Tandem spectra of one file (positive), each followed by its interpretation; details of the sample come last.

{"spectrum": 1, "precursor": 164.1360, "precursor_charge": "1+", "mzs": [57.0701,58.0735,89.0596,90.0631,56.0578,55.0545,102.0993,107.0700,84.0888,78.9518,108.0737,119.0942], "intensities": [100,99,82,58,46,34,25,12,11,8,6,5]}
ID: Not annotated. Retention time: 2260 s.

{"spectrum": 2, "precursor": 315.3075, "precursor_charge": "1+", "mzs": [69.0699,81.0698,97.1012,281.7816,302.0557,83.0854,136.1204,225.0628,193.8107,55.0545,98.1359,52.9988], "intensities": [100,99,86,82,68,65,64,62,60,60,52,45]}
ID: Ion formula C19H40NO2+; adduct and structure open. What was isolated is the M+1 isotope of that ion. Retention time: 2254 s.

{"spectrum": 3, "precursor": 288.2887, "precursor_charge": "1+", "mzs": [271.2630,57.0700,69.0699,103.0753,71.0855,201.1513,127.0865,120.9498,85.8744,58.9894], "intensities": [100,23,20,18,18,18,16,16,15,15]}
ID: Likely formula C17H34O2 ([M+NH4]+, ion C17H38NO2+). Retention time: 2251 s.
Assigned peaks: m/z 271.2630 C17H35O2+ (NH3 lost); m/z 103.0753 C5H11O2+; m/z 71.0855 C5H11+; m/z 69.0699 C5H9+; m/z 57.0700 C4H9+

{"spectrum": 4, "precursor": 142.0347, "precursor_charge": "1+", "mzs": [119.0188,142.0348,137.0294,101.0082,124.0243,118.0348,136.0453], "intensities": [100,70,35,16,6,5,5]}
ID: Likely magnesium adduct ion: MgC4H8NO3+. Retention time: 2256 s.

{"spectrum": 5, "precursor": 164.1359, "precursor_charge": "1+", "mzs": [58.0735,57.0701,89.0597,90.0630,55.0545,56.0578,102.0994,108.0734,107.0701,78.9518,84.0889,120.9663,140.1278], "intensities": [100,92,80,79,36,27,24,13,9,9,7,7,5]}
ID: Neutral losses: C4H8 to 108.0734. Retention time: 2253 s.

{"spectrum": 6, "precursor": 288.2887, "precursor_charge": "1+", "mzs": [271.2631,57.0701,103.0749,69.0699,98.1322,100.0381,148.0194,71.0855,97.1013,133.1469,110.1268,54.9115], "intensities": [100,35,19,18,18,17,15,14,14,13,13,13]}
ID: Likely formula C17H34O2 ([M+NH4]+, ion C17H38NO2+). Retention time: 2258 s.
Assigned peaks: m/z 271.2631 C17H35O2+ (NH3 lost); m/z 103.0749 C5H11O2+; m/z 97.1013 C7H13+; m/z 71.0855 C5H11+; m/z 69.0699 C5H9+; m/z 57.0701 C4H9+

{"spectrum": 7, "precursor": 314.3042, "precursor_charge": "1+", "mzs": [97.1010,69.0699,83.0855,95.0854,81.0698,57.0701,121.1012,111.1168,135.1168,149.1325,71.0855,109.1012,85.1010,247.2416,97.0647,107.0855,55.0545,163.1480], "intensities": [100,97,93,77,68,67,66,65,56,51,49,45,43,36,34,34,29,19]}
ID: Likely formula C19H36O2 ([M+NH4]+, ion C19H40NO2+). Retention time: 2253 s.
Assigned peaks: m/z 247.2416 C18H31+ (CH9NO2 lost); m/z 163.1480 C12H19+; m/z 149.1325 C11H17+; m/z 135.1168 C10H15+; m/z 121.1012 C9H13+; m/z 111.1168 C8H15+; m/z 109.1012 C8H13+; m/z 107.0855 C8H11+; m/z 97.1010 C7H13+; m/z 97.0647 C6H9O+; m/z 95.0854 C7H11+; m/z 85.1010 C6H13+; m/z 83.0855 C6H11+; m/z 81.0698 C6H9+; m/z 71.0855 C5H11+; m/z 69.0699 C5H9+; m/z 57.0701 C4H9+; m/z 55.0545 C4H7+

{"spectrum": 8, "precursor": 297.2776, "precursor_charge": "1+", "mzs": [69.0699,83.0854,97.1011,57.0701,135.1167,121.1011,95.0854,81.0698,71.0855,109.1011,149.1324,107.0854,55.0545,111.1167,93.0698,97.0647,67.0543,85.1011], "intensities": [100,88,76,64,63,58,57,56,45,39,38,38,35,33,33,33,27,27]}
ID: Tentatively the lipid FA 18:1 methyl ester (C19H36O2, [M+H]+). Retention time: 2255 s.
Assigned peaks: m/z 149.1324 C11H17+; m/z 135.1167 C10H15+; m/z 121.1011 C9H13+; m/z 111.1167 C8H15+; m/z 109.1011 C8H13+; m/z 107.0854 C8H11+; m/z 97.1011 C7H13+; m/z 97.0647 C6H9O+; m/z 95.0854 C7H11+; m/z 93.0698 C7H9+; m/z 85.1011 C6H13+; m/z 83.0854 C6H11+; m/z 81.0698 C6H9+; m/z 71.0855 C5H11+; m/z 69.0699 C5H9+; m/z 67.0543 C5H7+; m/z 57.0701 C4H9+; m/z 55.0545 C4H7+

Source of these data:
Sample origin: Mus musculus
Mass spectrometer: Thermo Exactive Plus Orbitrap
Time: 9 h
Material: bone marrow-derived macrophages
Treatment: cystine starvation plus LPS
Method: HILIC, positive mode
Genotype: wild type
Sample: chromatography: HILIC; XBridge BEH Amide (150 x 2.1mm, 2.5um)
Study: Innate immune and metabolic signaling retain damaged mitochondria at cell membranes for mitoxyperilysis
